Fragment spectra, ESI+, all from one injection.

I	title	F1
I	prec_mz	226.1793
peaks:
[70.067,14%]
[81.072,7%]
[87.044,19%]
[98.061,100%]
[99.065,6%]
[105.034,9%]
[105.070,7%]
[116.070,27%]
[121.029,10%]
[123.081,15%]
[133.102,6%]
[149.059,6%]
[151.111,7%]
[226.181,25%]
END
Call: Likely formula C13H23NO2 ([M+H]+, ion C13H24NO2+). Elutes at 3.2 min.
Fragment ions: 226.181 = C13H24NO2+ precursor; 151.111 = C10H15O+ (loss of C3H9NO); 133.102 = C10H13+ (loss of C3H11NO2); 123.081 = C8H11O+ (loss of C5H13NO); 116.070 = C5H10NO2+ (loss of C8H14); 105.070 = C8H9+ (loss of C5H15NO2); 105.034 = C7H5O+ (loss of C6H19NO); 98.061 = C5H8NO+ (loss of C8H16O); 87.044 = C4H7O2+ (loss of C9H17N)
Chance of each structure for C13H23NO2 [M+H]+: 0.11 CC(C)(C)C1=CCN(CCCC(=O)O)CC1 (in silico); 0.89 not listed

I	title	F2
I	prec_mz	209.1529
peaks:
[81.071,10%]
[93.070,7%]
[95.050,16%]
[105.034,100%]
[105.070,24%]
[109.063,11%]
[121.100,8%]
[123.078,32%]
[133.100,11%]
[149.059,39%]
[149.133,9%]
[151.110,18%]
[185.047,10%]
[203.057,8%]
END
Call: Likely formula C13H20O2 ([M+H]+, ion C13H21O2+). Elutes at 3.4 min.
Fragment ions: 151.110 = C10H15O+ (loss of C3H6O); 149.133 = C11H17+ (loss of C2H4O2); 133.100 = C10H13+ (loss of C3H8O2); 123.078 = C8H11O+ (loss of C5H10O); 121.100 = C9H13+ (loss of C4H8O2); 109.063 = C7H9O+ (loss of C6H12O); 105.070 = C8H9+ (loss of C5H12O2); 105.034 = C7H5O+ (loss of C6H16O); 95.050 = C6H7O+ (loss of C7H14O); 93.070 = C7H9+ (loss of C6H12O2); 81.071 = C6H9+ (loss of C7H12O2)
Chance of each structure for C13H20O2 [M+H]+: 0.08 CC(=O)C=CC12OC1(C)CCCC2(C)C; 0.04 hydroxy-beta-ionone, CC(=O)C=CC1=C(C)CC(O)CC1(C)C; 0.88 not listed

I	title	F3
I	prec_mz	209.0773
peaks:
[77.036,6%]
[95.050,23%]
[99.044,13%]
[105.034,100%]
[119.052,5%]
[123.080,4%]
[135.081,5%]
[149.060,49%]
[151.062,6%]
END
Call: Likely formula C9H14O4 ([M+Na]+, ion C9H14NaO4+). This ion alone may not settle the call. Elutes at 2.6 min.
Fragment ions: 149.060 = C9H9O2+ (loss of H5NaO2); 135.081 = C9H11O+ (loss of H3NaO3); 123.080 = C8H11O+ (loss of CH3NaO3); 105.034 = C7H5O+ (loss of C2H9NaO3); 99.044 = C5H7O2+ (loss of C4H7NaO2); 95.050 = C6H7O+ (loss of C3H7NaO3)

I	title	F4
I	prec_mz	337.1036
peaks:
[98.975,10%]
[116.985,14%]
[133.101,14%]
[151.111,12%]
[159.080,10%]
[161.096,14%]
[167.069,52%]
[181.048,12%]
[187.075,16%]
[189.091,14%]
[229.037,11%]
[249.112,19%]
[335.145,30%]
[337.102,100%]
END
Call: [M+Na]+ of C18H18O5, probably Diethylene glycol dibenzoate, O=C(OCCOCCOC(=O)c1ccccc1)c1ccccc1. A better scan would help confirm this. Elutes at 3.3 min.
Fragment ions: 337.102 = C18H18NaO5+ precursor; 189.091 = C12H13O2+ (loss of C6H5NaO3); 187.075 = C12H11O2+ (loss of C6H7NaO3); 161.096 = C11H13O+ (loss of C7H5NaO4); 159.080 = C11H11O+ (loss of C7H7NaO4); 133.101 = C10H13+
Chance of each structure for C18H18O5 [M+Na]+: 0.75 Diethylene glycol dibenzoate, O=C(OCCOCCOC(=O)c1ccccc1)c1ccccc1; 0.25 not listed

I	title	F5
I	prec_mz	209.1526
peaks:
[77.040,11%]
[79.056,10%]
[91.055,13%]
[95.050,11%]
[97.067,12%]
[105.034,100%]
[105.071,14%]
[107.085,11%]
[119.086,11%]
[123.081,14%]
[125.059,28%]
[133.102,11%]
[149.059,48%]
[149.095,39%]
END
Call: Best ion formula, uncertain: C13H21O2+. Elutes at 3.2 min.
Fragment ions: 149.095 = C10H13O+ (loss of C3H8O); 133.102 = C10H13+ (loss of C3H8O2); 125.059 = C7H9O2+ (loss of C6H12); 123.081 = C8H11O+ (loss of C5H10O); 119.086 = C9H11+ (loss of C4H10O2); 107.085 = C8H11+ (loss of C5H10O2); 105.071 = C8H9+ (loss of C5H12O2); 105.034 = C7H5O+ (loss of C6H16O); 95.050 = C6H7O+ (loss of C7H14O); 91.055 = C7H7+ (loss of C6H14O2); 79.056 = C6H7+ (loss of C7H14O2); 77.040 = C6H5+ (loss of C7H16O2)

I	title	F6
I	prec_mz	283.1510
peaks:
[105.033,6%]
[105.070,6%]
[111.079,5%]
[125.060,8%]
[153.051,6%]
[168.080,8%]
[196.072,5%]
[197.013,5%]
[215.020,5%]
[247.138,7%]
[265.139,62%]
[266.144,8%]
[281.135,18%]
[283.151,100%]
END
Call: Best ion formula, uncertain: C15H23O5+. A better scan would help confirm this. Elutes at 2.8 min.

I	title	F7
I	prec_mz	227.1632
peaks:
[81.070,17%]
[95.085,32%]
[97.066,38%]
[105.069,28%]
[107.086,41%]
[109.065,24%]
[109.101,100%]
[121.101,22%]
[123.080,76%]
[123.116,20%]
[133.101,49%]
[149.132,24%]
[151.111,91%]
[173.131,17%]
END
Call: Likely formula C13H22O3 ([M+H]+, ion C13H23O3+). Elutes at 3.3 min.
Fragment ions: 173.131 = C13H17+ (loss of 3 H2O); 151.111 = C10H15O+ (loss of C3H8O2); 149.132 = C11H17+ (loss of C2H6O3); 133.101 = C10H13+ (loss of C3H10O3); 123.116 = C9H15+ (loss of C4H8O3); 123.080 = C8H11O+ (loss of C5H12O2); 121.101 = C9H13+ (loss of C4H10O3); 109.101 = C8H13+ (loss of C5H10O3); 109.065 = C7H9O+ (loss of C6H14O2); 107.086 = C8H11+ (loss of C5H12O3); 105.069 = C8H9+ (loss of C5H14O3); 97.066 = C6H9O+ (loss of C7H14O2); 95.085 = C7H11+ (loss of C6H12O3); 81.070 = C6H9+ (loss of C7H14O3)
Chance of each structure for C13H22O3 [M+H]+: 0.19 6,6-dimethyl-2,5,10-undecanetrione, CC(=O)CCCC(C)(C)C(=O)CCC(C)=O; 0.81 not listed

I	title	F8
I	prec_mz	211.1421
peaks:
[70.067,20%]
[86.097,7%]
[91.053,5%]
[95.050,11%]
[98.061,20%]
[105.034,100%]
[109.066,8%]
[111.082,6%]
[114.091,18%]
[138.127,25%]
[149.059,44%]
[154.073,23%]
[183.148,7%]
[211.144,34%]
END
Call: Best ion formula, uncertain: C11H19N2O2+. Elutes at 2.9 min.
Fragment ions: 211.144 = C11H19N2O2+ precursor; 183.148 = C10H19N2O+ (loss of CO); 138.127 = C9H16N+ (loss of C2H3NO2); 114.091 = C6H12NO+ (loss of C5H7NO); 109.066 = C7H9O+ (loss of C4H10N2O); 105.034 = C7H5O+ (loss of C4H14N2O); 98.061 = C5H8NO+ (loss of C6H11NO); 95.050 = C6H7O+ (loss of C5H12N2O); 91.053 = C7H7+ (loss of C4H12N2O2); 86.097 = C5H12N+ (loss of C6H7NO2)

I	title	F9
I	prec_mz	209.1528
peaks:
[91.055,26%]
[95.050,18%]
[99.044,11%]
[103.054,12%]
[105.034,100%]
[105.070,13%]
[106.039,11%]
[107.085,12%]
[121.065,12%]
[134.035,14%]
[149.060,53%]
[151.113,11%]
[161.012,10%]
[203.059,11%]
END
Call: The ion is C13H21O2+. A better scan would help confirm this. Elutes at 3.4 min.
Fragment ions: 151.113 = C10H15O+ (loss of C3H6O); 121.065 = C8H9O+ (loss of C5H12O); 107.085 = C8H11+ (loss of C5H10O2); 105.070 = C8H9+ (loss of C5H12O2); 105.034 = C7H5O+ (loss of C6H16O); 103.054 = C8H7+ (loss of C5H14O2); 99.044 = C5H7O2+ (loss of C8H14); 95.050 = C6H7O+ (loss of C7H14O); 91.055 = C7H7+ (loss of C6H14O2)

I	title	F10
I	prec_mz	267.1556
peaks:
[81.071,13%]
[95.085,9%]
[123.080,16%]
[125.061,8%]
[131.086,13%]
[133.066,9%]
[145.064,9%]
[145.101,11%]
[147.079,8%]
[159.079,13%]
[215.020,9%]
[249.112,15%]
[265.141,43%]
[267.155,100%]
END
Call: By mass alone: 81.071 C6H9+. Elutes at 3.2 min.

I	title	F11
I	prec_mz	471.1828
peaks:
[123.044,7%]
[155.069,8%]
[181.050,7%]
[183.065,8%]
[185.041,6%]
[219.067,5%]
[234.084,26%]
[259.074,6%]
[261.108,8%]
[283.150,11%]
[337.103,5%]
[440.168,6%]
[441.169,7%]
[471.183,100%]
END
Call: Likely formula C20H32O11 ([M+Na]+, ion C20H32NaO11+). A better scan would help confirm this. Elutes at 2.8 min.
Fragment ions: 471.183 = C20H32NaO11+ precursor; 441.169 = C19H30NaO10+ (loss of CH2O); 261.108 = C13H18NaO4+; 219.067 = C12H11O4+; 185.041 = C6H10NaO5+; 183.065 = C9H11O4+; 181.050 = C9H9O4+; 155.069 = C8H11O3+; 123.044 = C7H7O2+
Chance of each structure for C20H32O11 [M+Na]+: 0.25 COc1cc(OC(CO)COC2OC(CO)C(O)C(O)C2O)c(OC)cc1CCCO; 0.11 COc1cc(CCCO)cc(OC)c1OC(CO)COC1OC(CO)C(O)C(O)C1O (in silico); 0.64 not listed

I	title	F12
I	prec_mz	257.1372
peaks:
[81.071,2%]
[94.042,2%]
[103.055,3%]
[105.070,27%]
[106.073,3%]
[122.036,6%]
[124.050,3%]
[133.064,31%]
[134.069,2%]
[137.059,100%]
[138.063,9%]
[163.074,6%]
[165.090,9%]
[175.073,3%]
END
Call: [M+H]+ of C13H20O5; best candidate, uncertain: 2-[4-(3-Hydroxypropyl)-2-methoxyphenoxy]-1,3-propanediol, COc1cc(CCCO)ccc1OC(CO)CO. Elutes at 2.6 min.
Fragment ions: 165.090 = C10H13O2+ (loss of C3H8O3); 163.074 = C10H11O2+ (loss of C3H10O3); 137.059 = C8H9O2+ (loss of C5H12O3); 133.064 = C9H9O+ (loss of C4H12O4); 105.070 = C8H9+ (loss of C5H12O5)
Chance of each structure for C13H20O5 [M+H]+: 0.62 2-[4-(3-Hydroxypropyl)-2-methoxyphenoxy]-1,3-propanediol, COc1cc(CCCO)ccc1OC(CO)CO; 0.38 not listed

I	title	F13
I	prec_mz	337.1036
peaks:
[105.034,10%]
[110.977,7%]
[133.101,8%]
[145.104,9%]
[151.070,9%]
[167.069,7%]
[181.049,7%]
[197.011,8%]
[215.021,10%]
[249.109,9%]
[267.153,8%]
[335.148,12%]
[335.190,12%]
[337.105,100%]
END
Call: Best ion formula, uncertain: C18H18NaO5+. A better scan would help confirm this. Elutes at 3.4 min.

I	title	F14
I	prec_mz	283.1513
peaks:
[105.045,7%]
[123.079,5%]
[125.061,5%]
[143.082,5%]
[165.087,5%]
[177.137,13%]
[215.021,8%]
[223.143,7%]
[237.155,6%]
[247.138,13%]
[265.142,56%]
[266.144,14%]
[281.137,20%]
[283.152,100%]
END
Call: Best ion formula, uncertain: C15H23O5+. A better scan would help confirm this. Elutes at 2.8 min.

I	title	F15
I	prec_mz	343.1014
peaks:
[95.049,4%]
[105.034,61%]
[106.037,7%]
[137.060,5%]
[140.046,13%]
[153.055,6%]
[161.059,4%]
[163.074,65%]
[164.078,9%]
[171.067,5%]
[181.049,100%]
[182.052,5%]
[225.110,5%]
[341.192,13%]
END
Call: [M+H-H2O]+ of C15H20O10; a weak lead is COc1cc(C(=O)OCC2OC(O)C(O)C(O)C2O)cc(OC)c1O or something close to it. Elutes at 3.3 min.
Fragment ions: 225.110 = C12H17O4+ (loss of C3H2O5); 181.049 = C9H9O4+ (loss of C6H10O5); 171.067 = C8H11O4+ (loss of C7H8O5); 163.074 = C10H11O2+ (loss of C5H8O7); 161.059 = C10H9O2+ (loss of C5H10O7); 153.055 = C8H9O3+ (loss of C7H10O6); 137.060 = C8H9O2+; 105.034 = C7H5O+
Chance of each structure for C15H20O10 [M+H-H2O]+: 0.42 COc1cc(C(=O)OCC2OC(O)C(O)C(O)C2O)cc(OC)c1O; 0.08 Benzoic acid + 1O, 2MeO, O-Hex, COc1cc(C(=O)OC2OC(CO)C(O)C(O)C2O)cc(OC)c1O; 0.03 COc1cc(C(=O)OC2C(O)OC(CO)C(O)C2O)cc(OC)c1O; 0.03 COc1cc(C(=O)OC2C(O)C(O)OC(CO)C2O)cc(OC)c1O (in silico); 0.44 not listed

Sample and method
Organism or sample type: Homo sapiens
Instrument: maXis
Preparation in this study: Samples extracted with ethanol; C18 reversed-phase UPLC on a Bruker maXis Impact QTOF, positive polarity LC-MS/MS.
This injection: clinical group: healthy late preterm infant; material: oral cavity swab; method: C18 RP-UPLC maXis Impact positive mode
